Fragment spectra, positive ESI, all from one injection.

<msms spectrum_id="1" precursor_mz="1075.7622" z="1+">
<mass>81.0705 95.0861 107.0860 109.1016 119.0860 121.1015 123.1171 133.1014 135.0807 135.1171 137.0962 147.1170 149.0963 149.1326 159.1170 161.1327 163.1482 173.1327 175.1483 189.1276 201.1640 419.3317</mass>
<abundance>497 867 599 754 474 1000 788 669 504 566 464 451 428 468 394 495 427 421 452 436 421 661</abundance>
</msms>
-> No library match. No formula scored well. Low-mass fragments fit 173.1327 C13H17+, 163.1482 C12H19+, 161.1327 C12H17+, 159.1170 C12H15+, 149.1326 C11H17+, 135.0807 C9H11O+, 119.0860 C9H11+, 109.1016 C8H13+, 107.0860 C8H11+, 95.0861 C7H11+, 81.0705 C6H9+. It comes off at 6.7 min.

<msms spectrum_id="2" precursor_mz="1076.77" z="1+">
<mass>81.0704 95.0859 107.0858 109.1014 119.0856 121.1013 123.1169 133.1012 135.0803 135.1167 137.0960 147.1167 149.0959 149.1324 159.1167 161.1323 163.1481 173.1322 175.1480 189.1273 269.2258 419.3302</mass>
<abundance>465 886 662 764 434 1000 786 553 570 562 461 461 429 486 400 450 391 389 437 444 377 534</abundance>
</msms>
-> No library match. No formula scored well. Low-mass fragments fit 173.1322 C13H17+, 163.1481 C12H19+, 161.1323 C12H17+, 159.1167 C12H15+, 149.1324 C11H17+, 119.0856 C9H11+, 109.1014 C8H13+, 107.0858 C8H11+, 95.0859 C7H11+, 81.0704 C6H9+. It comes off at 6.7 min.

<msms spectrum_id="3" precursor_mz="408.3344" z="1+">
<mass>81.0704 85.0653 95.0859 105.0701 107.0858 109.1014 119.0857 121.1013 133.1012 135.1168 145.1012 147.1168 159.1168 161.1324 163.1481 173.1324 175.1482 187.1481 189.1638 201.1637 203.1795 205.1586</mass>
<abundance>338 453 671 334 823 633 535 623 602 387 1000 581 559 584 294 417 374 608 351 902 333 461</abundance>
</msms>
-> Ion formula probably C29H43O+. The selected precursor is its M+1 isotope peak. It comes off at 6.8 min.

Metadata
Sample origin: Euphorbiaceae
Acquired on: Q-Exactive Plus
Preparation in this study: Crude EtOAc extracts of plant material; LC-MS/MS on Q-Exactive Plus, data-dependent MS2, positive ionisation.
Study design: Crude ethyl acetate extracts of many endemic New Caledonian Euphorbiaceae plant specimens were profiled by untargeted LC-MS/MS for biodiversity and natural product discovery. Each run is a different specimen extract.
Setting: New Caledonia
Material: plant crude extract
Extract: ethyl acetate
Method: Q-Exactive Plus, ddMS2, positive mode
Title: New Caledonian Euphorbiaceae part2
